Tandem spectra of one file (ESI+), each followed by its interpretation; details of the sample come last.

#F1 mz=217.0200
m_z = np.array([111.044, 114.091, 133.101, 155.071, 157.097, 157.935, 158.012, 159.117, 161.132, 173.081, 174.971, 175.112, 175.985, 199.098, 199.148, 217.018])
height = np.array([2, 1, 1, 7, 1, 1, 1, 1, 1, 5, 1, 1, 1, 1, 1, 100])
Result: Unassigned. Eluted at 85.4 min.

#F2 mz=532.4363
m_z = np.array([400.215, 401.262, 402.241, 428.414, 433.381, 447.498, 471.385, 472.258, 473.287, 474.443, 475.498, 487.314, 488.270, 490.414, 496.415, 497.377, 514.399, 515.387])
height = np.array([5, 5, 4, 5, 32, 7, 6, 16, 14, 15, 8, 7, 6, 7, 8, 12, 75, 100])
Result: Ion formula probably C33H58NO4+. A better scan would help confirm this. Eluted at 84.7 min.

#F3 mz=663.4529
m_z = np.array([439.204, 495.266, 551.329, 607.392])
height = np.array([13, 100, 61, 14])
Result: Mass differences fit C4H8 to 607.392. Likely Tris(2,4-di-tert-butylphenyl)phosphate, CC(C)(C)c1ccc(OP(=O)(Oc2ccc(C(C)(C)C)cc2C(C)(C)C)Oc2ccc(C(C)(C)C)cc2C(C)(C)C)c(C(C)(C)C)c1 (C42H63O4P, [M+H]+). Likely class: Organic phosphoric acids and derivatives. Eluted at 85.9 min.
Ranked candidates for C42H63O4P [M+H]+: Tris(2,4-di-tert-butylphenyl)phosphate, CC(C)(C)c1ccc(OP(=O)(Oc2ccc(C(C)(C)C)cc2C(C)(C)C)Oc2ccc(C(C)(C)C)cc2C(C)(C)C)c(C(C)(C)C)c1: 0.80; tris(3,5-ditert-butylphenyl) phosphate, CC(C)(C)c1cc(OP(=O)(Oc2cc(C(C)(C)C)cc(C(C)(C)C)c2)Oc2cc(C(C)(C)C)cc(C(C)(C)C)c2)cc(C(C)(C)C)c1: 0.04; not listed: 0.16

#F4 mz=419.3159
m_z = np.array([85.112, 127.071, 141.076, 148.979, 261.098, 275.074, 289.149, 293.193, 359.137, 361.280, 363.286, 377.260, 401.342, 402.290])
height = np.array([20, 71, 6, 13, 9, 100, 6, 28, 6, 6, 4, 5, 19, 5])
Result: Ion formula probably C26H43O4+. A better scan would help confirm this. Some main peaks are unassigned, so the spectrum may be mixed. Eluted at 85.1 min.

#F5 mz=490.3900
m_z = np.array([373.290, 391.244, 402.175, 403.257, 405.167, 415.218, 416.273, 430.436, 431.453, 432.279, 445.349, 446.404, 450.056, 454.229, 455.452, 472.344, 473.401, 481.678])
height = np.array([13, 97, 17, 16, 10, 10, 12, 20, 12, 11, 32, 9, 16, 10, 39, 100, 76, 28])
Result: Ion formula probably C30H52NO4+. Some main peaks are unassigned, so the spectrum may be mixed. Eluted at 85.9 min.

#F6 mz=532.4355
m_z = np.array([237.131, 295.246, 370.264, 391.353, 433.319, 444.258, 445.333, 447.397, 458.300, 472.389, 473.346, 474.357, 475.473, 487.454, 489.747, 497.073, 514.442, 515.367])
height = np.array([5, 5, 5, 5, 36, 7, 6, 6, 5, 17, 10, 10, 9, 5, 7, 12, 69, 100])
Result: Ion formula probably C33H58NO4+. A better scan would help confirm this. Eluted at 85.8 min.

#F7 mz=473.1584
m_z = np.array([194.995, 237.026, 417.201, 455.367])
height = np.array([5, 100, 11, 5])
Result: No annotation. Eluted at 85.7 min.

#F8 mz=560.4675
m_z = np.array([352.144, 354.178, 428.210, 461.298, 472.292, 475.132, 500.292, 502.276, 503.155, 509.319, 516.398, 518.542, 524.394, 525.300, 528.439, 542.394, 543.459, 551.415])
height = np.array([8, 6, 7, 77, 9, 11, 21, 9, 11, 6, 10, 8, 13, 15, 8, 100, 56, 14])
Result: Ion formula probably C35H62NO4+. A better scan would help confirm this. Some main peaks are unassigned, so the spectrum may be mixed. Eluted at 84.7 min.

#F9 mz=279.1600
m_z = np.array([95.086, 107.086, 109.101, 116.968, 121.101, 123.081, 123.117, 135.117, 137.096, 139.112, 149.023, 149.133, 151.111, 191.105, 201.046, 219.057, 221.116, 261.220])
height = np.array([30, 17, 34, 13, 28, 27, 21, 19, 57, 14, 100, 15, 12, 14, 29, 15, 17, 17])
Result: Ion C16H23O4+, likely [M+H]+ of C16H22O4; structure open. Likely class: Benzene and substituted derivatives. Eluted at 86.1 min.
Ranked candidates for C16H22O4 [M+H]+: Dibutyl phthalate, CCCCOC(=O)c1ccccc1C(=O)OCCCC: 0.09; Diisobutyl phthalate, CC(C)COC(=O)c1ccccc1C(=O)OCC(C)C: 0.03; not listed: 0.88

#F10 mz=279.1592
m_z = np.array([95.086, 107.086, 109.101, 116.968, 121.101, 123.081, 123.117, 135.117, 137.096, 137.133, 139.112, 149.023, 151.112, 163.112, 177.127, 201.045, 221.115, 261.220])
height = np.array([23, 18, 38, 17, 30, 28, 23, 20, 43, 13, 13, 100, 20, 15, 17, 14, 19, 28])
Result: Assigned ions: 149.023 C8H5O3+, 137.096 C9H13O+. Ion C16H23O4+, likely [M+H]+ of C16H22O4; structure open. Likely class: Benzene and substituted derivatives. Eluted at 85.1 min.
Ranked candidates for C16H22O4 [M+H]+: Dibutyl phthalate, CCCCOC(=O)c1ccccc1C(=O)OCCCC: 0.20; Diisobutyl phthalate, CC(C)COC(=O)c1ccccc1C(=O)OCC(C)C: 0.07; MEHP, CCCCC(CC)COC(=O)c1ccccc1C(=O)O: 0.06; Octyl hydrogen phthalate, CCCCCCCCOC(=O)c1ccccc1C(=O)O: 0.04; not listed: 0.63

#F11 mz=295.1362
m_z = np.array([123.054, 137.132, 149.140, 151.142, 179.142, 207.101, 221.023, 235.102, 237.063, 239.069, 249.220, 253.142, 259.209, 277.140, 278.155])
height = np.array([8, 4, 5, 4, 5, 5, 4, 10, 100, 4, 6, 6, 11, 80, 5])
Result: Likely siloxane background ion. A better scan would help confirm this. Eluted at 85.6 min.

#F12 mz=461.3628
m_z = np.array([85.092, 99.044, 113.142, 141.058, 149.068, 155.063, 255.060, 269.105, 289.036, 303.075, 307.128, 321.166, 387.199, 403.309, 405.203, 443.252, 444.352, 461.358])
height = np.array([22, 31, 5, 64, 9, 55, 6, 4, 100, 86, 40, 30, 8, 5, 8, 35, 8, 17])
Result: Composition C29H49O4+; not identified further. A better scan would help confirm this. Some main peaks are unassigned, so the spectrum may be mixed. Eluted at 86.0 min.

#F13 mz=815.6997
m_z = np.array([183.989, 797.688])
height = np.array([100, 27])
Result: Mass differences fit H2O to 797.688. Ion formula probably C47H96N2O6P+. Eluted at 85.6 min.

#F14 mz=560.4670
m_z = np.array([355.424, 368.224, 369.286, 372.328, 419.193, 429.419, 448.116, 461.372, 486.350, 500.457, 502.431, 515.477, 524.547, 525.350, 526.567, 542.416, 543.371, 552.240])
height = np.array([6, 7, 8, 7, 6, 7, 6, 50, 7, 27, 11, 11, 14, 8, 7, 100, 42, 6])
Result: Ion formula probably C35H62NO4+. A better scan would help confirm this. Some main peaks are unassigned, so the spectrum may be mixed. Eluted at 85.7 min.

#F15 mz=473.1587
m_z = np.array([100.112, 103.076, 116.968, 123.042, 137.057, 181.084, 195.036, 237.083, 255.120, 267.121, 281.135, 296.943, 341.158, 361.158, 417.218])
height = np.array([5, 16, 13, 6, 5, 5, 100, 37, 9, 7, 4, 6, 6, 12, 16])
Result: Fragments with one fitting formula: 103.076 C5H11O2+, 100.112 C6H14N+. Eluted at 84.6 min.

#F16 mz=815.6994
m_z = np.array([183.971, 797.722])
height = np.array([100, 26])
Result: Ion formula probably C47H96N2O6P+. A better scan would help confirm this. Some main peaks are unassigned, so the spectrum may be mixed. Eluted at 84.5 min.

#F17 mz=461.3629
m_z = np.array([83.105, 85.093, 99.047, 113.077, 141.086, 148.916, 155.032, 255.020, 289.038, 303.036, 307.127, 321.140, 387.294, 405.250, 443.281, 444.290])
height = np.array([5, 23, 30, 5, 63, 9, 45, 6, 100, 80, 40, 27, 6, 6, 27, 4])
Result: Composition C29H49O4+; not identified further. A better scan would help confirm this. Some main peaks are unassigned, so the spectrum may be mixed. Eluted at 85.0 min.

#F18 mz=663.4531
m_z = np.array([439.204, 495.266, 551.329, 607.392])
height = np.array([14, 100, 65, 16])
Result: Mass differences fit C4H8 to 607.392. Likely Tris(2,4-di-tert-butylphenyl)phosphate, CC(C)(C)c1ccc(OP(=O)(Oc2ccc(C(C)(C)C)cc2C(C)(C)C)Oc2ccc(C(C)(C)C)cc2C(C)(C)C)c(C(C)(C)C)c1 (C42H63O4P, [M+H]+). Eluted at 84.9 min.
Ranked candidates for C42H63O4P [M+H]+: Tris(2,4-di-tert-butylphenyl)phosphate, CC(C)(C)c1ccc(OP(=O)(Oc2ccc(C(C)(C)C)cc2C(C)(C)C)Oc2ccc(C(C)(C)C)cc2C(C)(C)C)c(C(C)(C)C)c1: 0.80; tris(3,5-ditert-butylphenyl) phosphate, CC(C)(C)c1cc(OP(=O)(Oc2cc(C(C)(C)C)cc(C(C)(C)C)c2)Oc2cc(C(C)(C)C)cc(C(C)(C)C)c2)cc(C(C)(C)C)c1: 0.04; not listed: 0.16

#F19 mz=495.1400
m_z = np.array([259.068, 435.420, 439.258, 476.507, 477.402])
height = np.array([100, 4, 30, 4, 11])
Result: Ranked ion formulas (unconfirmed): C25H23N2O9+ 0.12. Eluted at 84.9 min.

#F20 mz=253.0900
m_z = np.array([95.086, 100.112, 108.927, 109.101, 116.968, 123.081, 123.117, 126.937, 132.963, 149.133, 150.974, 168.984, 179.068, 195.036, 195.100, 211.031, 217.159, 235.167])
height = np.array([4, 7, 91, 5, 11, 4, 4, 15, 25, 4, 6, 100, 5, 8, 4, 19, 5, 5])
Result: Fragments with one fitting formula: 109.101 C8H13+. Eluted at 84.9 min.

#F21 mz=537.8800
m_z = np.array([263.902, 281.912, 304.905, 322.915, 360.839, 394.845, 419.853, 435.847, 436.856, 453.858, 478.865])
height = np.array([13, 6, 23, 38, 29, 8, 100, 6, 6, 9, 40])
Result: Likely inorganic or metal-containing ion. Eluted at 85.2 min.

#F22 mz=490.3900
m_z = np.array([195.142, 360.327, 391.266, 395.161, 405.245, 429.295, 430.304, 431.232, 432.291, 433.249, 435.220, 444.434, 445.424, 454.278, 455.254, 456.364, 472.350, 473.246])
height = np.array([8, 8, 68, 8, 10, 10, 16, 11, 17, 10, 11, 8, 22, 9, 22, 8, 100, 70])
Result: Ion formula probably C30H52NO4+. A better scan would help confirm this. Eluted at 84.8 min.

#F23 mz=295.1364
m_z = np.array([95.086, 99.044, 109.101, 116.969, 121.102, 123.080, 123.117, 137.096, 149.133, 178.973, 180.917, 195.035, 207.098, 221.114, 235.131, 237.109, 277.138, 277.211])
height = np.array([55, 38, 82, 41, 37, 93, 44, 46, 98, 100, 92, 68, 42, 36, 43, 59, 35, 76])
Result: Likely siloxane background ion. A better scan would help confirm this. Eluted at 84.6 min.

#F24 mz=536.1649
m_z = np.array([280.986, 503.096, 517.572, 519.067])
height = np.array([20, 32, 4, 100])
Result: Likely siloxane background ion. A better scan would help confirm this. Eluted at 85.3 min.

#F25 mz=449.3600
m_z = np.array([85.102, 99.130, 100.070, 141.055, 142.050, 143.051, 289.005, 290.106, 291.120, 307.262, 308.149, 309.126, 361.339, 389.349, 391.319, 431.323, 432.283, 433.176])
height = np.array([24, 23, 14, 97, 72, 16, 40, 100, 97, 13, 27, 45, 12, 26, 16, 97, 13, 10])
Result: Fragments with one fitting formula: 142.050 C6H8NO3+, 141.055 C7H9O3+. Eluted at 85.1 min.

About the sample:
Species: Mus musculus
MS platform: LTQ Orbitrap Velos
Material: lung
Method: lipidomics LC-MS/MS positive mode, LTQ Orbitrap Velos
Time: 2 days
Title: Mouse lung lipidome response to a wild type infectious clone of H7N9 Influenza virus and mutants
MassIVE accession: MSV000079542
